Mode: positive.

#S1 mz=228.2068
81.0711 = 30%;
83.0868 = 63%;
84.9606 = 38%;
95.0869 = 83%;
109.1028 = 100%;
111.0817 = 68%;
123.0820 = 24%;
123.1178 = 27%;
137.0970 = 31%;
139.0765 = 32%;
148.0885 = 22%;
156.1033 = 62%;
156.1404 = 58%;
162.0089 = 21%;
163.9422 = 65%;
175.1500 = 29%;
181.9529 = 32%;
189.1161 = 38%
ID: Best ion formula, uncertain: C12H26N3O+. The call may need more than this one scan. RT = 3.9 min

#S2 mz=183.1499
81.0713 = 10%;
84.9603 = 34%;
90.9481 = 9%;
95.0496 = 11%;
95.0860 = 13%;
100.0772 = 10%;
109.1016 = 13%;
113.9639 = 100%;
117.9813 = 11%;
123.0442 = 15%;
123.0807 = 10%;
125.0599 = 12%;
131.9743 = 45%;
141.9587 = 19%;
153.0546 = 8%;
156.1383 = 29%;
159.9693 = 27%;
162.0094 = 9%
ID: Best ion formula, uncertain: C10H19N2O+. The call may need more than this one scan. Some main peaks are unassigned, so the spectrum may be mixed. RT = 3.9 min

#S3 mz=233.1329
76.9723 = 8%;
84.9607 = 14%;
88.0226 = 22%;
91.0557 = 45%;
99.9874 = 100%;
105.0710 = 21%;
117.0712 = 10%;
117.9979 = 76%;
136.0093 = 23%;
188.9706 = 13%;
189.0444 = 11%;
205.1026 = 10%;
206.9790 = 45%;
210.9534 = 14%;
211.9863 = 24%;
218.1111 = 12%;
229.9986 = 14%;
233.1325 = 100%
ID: The ion is C18H17+. This scan alone may not settle the call. Some main peaks are unassigned, so the spectrum may be mixed. RT = 3.9 min

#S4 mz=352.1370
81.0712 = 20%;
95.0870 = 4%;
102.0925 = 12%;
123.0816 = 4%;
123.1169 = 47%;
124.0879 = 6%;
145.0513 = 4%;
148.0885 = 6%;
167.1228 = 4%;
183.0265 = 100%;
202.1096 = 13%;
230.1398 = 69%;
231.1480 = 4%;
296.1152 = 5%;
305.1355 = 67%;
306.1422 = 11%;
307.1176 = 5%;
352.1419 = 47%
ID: Low-mass fragments fit 102.0925 C5H12NO+. RT = 3.9 min

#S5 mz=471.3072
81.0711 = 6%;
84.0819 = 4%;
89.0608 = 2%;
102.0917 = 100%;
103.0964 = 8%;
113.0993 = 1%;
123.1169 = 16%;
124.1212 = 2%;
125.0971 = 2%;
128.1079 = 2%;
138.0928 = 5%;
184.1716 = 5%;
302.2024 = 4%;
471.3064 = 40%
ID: Likely formula C24H42N2O7 ([M+H]+, ion C24H43N2O7+). Confidence 0.80. RT = 3.9 min.
Fragment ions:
- 471.3064 C24H43N2O7+ (precursor)
- 138.0928 C8H12NO+
- 102.0917 C5H12NO+
- 84.0819 C5H10N+
- 81.0711 C6H9+

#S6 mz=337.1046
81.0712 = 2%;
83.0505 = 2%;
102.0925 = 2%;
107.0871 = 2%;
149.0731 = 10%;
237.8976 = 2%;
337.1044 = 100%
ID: The ion is C18H18NaO5+. Another ion of the same compound would help confirm this. RT = 3.9 min

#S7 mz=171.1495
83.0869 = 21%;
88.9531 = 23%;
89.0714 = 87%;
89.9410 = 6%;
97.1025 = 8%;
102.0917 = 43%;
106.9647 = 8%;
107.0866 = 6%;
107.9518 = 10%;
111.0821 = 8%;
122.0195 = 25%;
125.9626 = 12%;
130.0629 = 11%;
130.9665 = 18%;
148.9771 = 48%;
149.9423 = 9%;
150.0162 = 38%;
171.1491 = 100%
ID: Likely formula C9H18N2O ([M+H]+, ion C9H19N2O+). RT = 3.9 min

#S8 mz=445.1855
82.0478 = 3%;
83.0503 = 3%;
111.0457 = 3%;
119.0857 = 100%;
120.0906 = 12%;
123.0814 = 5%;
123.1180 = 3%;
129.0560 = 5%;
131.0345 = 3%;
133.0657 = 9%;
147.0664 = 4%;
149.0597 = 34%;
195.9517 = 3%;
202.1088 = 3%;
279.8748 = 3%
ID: Likely formula C24H28O8 ([M+H]+, ion C24H29O8+). Confidence 0.75. RT = 4.0 min.
Fragment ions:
- 149.0597 C9H9O2+
- 147.0664 C6H11O4+
- 133.0657 C9H9O+
- 129.0560 C6H9O3+
- 123.0814 C8H11O+
- 119.0857 C9H11+

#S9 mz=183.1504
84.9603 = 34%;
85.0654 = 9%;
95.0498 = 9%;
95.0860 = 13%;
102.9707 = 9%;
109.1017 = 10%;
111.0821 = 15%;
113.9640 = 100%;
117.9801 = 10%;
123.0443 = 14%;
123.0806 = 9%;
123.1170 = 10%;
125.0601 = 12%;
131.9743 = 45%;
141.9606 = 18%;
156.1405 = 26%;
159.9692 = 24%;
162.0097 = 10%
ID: Neutral losses: HCN to 156.1405. Low-mass fragments fit 109.1017 C8H13+, 95.0860 C7H11+, 95.0498 C6H7O+, 85.0654 C5H9O+. RT = 4.0 min

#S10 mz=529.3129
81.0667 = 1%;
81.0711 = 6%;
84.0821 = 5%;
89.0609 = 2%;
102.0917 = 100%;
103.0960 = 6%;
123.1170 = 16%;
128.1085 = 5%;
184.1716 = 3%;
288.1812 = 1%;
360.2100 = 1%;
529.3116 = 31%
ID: Low-mass fragments fit 102.0917 C5H12NO+. RT = 4.0 min

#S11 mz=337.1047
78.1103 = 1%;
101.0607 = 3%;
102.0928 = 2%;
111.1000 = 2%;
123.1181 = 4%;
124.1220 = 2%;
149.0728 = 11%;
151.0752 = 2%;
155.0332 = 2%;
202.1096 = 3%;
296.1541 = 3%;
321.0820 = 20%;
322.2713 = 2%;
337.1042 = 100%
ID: The ion is C18H18NaO5+. Another ion of the same compound would help confirm this. RT = 4.0 min

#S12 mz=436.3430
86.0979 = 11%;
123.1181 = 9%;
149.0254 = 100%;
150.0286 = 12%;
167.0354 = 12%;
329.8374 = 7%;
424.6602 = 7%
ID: The ion is C26H46NO4+. This scan alone may not settle the call. RT = 4.0 min

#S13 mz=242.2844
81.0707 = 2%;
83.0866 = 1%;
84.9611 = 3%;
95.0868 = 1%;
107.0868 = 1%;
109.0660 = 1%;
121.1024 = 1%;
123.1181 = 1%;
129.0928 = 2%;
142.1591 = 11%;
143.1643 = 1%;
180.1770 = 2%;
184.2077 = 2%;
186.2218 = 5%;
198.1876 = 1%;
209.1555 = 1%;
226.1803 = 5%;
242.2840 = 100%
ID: The ion is C16H36N+. This scan alone may not settle the call. RT = 4.0 min

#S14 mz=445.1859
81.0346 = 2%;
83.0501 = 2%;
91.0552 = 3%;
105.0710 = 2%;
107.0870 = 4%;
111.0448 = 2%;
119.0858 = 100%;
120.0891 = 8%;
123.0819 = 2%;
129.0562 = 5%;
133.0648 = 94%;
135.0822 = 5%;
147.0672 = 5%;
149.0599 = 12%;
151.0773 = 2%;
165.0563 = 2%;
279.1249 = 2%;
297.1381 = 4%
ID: Likely formula C24H28O8 ([M+H]+, ion C24H29O8+). Confidence 0.75. RT = 4.1 min.
Fragment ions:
- 149.0599 C9H9O2+
- 133.0648 C9H9O+
- 119.0858 C9H11+

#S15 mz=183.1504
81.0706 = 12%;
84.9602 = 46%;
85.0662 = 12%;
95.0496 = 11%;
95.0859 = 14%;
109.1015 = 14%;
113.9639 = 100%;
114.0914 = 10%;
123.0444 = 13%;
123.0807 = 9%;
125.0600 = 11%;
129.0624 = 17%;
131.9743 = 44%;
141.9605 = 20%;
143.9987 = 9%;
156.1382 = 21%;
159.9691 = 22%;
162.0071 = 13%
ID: Low-mass fragments fit 109.1015 C8H13+, 95.0859 C7H11+, 95.0496 C6H7O+, 81.0706 C6H9+. RT = 4.1 min

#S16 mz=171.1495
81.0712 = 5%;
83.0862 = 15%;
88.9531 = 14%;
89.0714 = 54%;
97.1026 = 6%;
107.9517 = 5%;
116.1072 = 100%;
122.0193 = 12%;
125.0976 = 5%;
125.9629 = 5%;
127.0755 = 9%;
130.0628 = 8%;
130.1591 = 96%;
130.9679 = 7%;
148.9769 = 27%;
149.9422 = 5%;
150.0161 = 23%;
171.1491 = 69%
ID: Best ion formula, uncertain: C9H19N2O+. RT = 4.1 min

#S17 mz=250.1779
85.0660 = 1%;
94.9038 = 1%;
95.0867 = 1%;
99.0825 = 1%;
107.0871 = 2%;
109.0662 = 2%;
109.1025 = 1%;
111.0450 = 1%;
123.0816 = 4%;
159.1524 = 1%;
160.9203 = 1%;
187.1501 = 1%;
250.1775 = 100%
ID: Tentatively 13-aminotridec-8-enoic acid, NCCCCC=CCCCCCCC(=O)O or a related isomer (C13H25NO2, [M+Na]+). Likely class: Fatty Acyls. Another ion of the same compound would help confirm this. Confidence 0.62. RT = 4.1 min.
Fragment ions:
- 250.1775 C13H25NNaO2+ (precursor)
- 123.0816 C8H11O+ (C5H14NNaO lost)
- 111.0450 C6H7O2+ (C7H18NNa lost)
- 109.1025 C8H13+ (C5H12NNaO2 lost)
- 109.0662 C7H9O+ (C6H16NNaO lost)
- 95.0867 C7H11+ (C6H14NNaO2 lost)
- 85.0660 C5H9O+ (C8H16NNaO lost)

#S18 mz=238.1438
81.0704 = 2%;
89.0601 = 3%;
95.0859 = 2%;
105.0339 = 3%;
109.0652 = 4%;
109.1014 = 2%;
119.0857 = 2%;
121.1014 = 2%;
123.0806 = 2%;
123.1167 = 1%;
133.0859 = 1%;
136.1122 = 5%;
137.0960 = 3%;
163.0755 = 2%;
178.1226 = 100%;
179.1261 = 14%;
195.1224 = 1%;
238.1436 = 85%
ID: Likely formula C13H19NO3 ([M+H]+, ion C13H20NO3+). Confidence 0.76. RT = 4.2 min.
Fragment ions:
- 238.1436 C13H20NO3+ (precursor)
- 178.1226 C11H16NO+ (C2H4O2 lost)
- 136.1122 C9H14N+ (C4H6O3 lost)

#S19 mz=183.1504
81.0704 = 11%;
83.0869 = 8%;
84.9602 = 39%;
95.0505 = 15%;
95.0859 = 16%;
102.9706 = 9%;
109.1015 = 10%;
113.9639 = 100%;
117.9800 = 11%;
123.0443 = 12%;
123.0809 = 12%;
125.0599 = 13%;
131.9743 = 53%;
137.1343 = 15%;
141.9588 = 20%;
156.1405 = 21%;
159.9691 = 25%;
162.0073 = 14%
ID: Neutral losses: HCN to 156.1405. Low-mass fragments fit 123.0809 C8H11O+, 109.1015 C8H13+, 95.0859 C7H11+, 81.0704 C6H9+. RT = 4.2 min

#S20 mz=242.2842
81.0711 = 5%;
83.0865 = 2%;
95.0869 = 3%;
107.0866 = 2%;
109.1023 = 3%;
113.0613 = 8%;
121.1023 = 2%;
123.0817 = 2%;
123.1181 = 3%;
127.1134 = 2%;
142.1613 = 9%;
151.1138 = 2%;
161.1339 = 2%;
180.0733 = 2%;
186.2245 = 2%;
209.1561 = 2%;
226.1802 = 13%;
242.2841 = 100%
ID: The ion is C16H36N+. RT = 4.2 min

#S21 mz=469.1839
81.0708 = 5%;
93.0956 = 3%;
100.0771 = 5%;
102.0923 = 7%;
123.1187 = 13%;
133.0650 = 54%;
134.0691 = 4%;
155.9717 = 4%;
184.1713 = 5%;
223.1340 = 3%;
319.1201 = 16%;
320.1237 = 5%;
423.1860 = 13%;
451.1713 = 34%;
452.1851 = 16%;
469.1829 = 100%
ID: The ion is C24H30NaO8+. Another ion of the same compound would help confirm this. RT = 4.2 min

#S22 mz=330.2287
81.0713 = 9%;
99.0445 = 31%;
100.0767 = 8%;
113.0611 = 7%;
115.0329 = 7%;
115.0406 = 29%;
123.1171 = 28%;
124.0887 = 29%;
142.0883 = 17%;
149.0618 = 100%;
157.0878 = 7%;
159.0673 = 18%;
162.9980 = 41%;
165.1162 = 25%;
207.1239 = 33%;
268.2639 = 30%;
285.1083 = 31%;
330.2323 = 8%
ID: Best ion formula, uncertain: C17H32NO5+. This scan alone may not settle the call. Some main peaks are unassigned, so the spectrum may be mixed. RT = 4.2 min

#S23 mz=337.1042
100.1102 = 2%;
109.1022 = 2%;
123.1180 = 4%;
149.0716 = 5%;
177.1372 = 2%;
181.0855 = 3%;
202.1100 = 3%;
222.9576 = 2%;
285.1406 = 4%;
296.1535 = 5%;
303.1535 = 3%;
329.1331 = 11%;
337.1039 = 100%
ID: Low-mass fragments fit 109.1022 C8H13+. RT = 4.2 min

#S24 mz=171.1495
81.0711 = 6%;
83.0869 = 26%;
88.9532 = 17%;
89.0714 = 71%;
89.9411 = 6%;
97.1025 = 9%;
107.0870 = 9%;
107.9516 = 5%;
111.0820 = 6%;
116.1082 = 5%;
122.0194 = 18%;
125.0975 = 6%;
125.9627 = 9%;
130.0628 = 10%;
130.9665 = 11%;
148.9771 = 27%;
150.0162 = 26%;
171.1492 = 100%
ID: Likely formula C9H18N2O ([M+H]+, ion C9H19N2O+). RT = 4.3 min

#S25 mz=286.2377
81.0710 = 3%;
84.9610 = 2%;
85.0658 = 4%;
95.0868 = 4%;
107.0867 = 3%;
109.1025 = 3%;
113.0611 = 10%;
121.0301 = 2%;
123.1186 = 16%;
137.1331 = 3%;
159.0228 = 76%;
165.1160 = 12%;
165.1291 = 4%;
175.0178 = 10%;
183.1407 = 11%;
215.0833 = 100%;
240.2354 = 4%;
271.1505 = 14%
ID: Best ion formula, uncertain: C16H32NO3+. Some main peaks are unassigned, so the spectrum may be mixed. RT = 4.3 min

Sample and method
Listed for the study as a whole: Homo sapiens, environmental samples
Mass spectrometer: Orbitrap (Q-Exactive)
Preparation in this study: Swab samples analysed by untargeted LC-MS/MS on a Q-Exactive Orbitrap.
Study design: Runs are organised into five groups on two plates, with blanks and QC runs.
Material: swab
